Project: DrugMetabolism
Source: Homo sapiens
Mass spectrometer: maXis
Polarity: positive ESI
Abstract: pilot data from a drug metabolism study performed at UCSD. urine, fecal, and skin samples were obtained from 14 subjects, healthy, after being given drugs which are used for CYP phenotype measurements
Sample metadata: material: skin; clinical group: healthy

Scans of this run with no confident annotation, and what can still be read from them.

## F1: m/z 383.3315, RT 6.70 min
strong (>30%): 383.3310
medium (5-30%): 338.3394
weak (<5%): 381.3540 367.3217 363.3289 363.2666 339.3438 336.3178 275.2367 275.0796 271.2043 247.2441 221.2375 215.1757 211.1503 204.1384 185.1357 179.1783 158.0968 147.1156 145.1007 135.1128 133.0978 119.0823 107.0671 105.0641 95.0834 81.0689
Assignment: Ion formula probably C27H43O+. A better scan would help confirm this.

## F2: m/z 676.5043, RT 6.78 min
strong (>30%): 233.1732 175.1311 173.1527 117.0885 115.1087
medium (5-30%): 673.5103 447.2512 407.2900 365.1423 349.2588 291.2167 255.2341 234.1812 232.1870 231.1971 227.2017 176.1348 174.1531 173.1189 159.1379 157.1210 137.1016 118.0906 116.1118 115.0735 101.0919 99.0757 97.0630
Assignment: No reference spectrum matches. No formula scored well.

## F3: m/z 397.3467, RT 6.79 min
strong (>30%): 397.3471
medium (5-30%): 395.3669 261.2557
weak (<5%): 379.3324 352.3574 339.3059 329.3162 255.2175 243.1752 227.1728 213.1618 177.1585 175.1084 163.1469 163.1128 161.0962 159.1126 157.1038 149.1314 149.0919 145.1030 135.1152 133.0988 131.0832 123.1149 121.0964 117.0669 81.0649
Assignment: Ion formula C28H45O+; adduct and structure open.

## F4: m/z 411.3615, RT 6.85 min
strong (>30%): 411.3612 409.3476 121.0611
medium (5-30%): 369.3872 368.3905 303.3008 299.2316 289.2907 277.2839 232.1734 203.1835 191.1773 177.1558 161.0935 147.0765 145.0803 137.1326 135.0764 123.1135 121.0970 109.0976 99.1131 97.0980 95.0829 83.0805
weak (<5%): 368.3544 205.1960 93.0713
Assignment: Ion formula probably C29H47O+. A better scan would help confirm this.

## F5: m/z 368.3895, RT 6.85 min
strong (>30%): 368.3905 [C24H50NO+ precursor] 324.3220 [C21H42NO+ (C3H8 lost)]
weak (<5%): 366.1672 366.1340 326.3331 325.3339 322.3122 299.2792 287.2772 274.2471 269.2176 251.1245 235.1784 225.1125 214.2060 195.0977 159.1162 133.0961 89.0573 85.0359 79.0506
Assignment: Ion formula probably C24H50NO+.
Candidates for C24H50NO [M]+, with the chance of each: cethexonium, CCCCCCCCCCCCCCCC[N+](C)(C)C1CCCCC1O 10% | other 90%

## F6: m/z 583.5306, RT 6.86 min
strong (>30%): 284.2651 283.2632 [C18H35O2+] 265.2531 [C18H33O+]
medium (5-30%): 581.4778 581.4261 580.4393 563.5052 558.0145 547.5003 [C36H67O3+ (2 H2O lost)] 529.5042 299.2879 299.2599 [C18H35O3+] 285.2710 280.2593 266.2567 248.2462 247.2473 175.1301 163.1480 [C12H19+] 157.1183 149.1296 143.0905 135.1170 [C10H15+] 125.0871 121.0985 117.0854 101.0568 97.0960
Assignment: Ion formula probably C36H71O5+. A better scan would help confirm this.

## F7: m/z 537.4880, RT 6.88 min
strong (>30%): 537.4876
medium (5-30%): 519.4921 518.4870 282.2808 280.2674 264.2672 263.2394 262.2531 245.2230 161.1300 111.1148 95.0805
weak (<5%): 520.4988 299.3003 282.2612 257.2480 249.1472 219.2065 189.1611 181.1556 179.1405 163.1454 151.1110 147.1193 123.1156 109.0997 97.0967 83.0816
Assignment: Ion formula probably C34H65O4+.

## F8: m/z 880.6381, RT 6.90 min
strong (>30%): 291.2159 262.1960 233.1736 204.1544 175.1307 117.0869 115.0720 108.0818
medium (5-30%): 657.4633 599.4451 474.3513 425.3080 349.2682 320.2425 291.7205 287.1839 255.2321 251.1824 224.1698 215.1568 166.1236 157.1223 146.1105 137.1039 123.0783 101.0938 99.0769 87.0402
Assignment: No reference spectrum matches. No formula scored well. Low-mass fragments fit 166.1236 C10H16NO+, 108.0818 C7H10N+.

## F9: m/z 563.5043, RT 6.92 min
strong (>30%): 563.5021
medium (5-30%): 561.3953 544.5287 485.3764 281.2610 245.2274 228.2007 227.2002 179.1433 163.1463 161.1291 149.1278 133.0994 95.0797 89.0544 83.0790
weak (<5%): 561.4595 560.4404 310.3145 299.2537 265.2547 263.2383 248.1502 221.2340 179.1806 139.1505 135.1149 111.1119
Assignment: Ion formula probably C36H67O4+.

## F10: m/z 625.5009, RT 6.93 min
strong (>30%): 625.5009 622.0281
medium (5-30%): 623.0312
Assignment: Ion formula C35H70NaO7+; adduct and structure open. Another ion of the same compound would help confirm this. Some main peaks are unassigned, so the spectrum may be mixed.

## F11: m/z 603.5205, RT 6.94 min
strong (>30%): 227.2006 [C14H27O2+]
medium (5-30%): 601.4812 228.2039
Assignment: Tentatively CCCCCCCCCCCCCOCCOCCOCCOCCOCCOC(=O)CCCCCCCCCCC or a related isomer (C35H70O7, [M+H]+). Class: Fatty Acyls.
Candidates for C35H70O7 [M+H]+, with the chance of each: CCCCCCCCCCCCCOCCOCCOCCOCCOCCOC(=O)CCCCCCCCCCC 56% | other 44%

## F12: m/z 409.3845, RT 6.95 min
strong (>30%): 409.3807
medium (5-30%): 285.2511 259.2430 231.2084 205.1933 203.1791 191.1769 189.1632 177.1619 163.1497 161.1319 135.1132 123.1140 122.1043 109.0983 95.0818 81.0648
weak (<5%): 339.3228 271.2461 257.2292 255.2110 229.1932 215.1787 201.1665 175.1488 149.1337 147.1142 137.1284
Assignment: Ion formula probably C30H49+.

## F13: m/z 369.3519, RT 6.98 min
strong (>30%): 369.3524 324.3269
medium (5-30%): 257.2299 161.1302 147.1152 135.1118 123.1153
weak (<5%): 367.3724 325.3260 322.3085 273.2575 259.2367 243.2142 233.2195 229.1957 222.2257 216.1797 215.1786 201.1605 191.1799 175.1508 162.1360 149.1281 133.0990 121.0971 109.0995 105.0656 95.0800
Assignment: Ion formula probably C27H45+. A better scan would help confirm this.

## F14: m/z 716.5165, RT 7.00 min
strong (>30%): 713.5573 243.1769 231.1982 214.1547 185.1312 [C14H17+] 173.1531 [C10H21O2+] 117.0882 115.1092 81.0264
medium (5-30%): 714.5558 714.4866 713.4454 369.2577 [C28H33+] 313.1978 [C17H29O5+] 301.2215 289.2423 283.2612 [C18H35O2+] 272.7008 272.1992 [C18H26NO+] 267.2328 [C17H31O2+] 253.2111 233.1813 232.1903 [C12H26NO3+] 176.1313 175.1332 [C9H19O3+] 174.1511 157.1190 101.0924
Assignment: Ion formula probably C35H74NO13+. This spectrum alone may not be enough to confirm it.

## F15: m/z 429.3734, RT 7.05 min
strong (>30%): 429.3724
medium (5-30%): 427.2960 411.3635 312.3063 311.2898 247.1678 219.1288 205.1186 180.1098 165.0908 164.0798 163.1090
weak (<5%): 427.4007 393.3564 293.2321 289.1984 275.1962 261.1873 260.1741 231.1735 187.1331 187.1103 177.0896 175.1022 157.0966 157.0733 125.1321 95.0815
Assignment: Ion formula probably C29H49O2+.
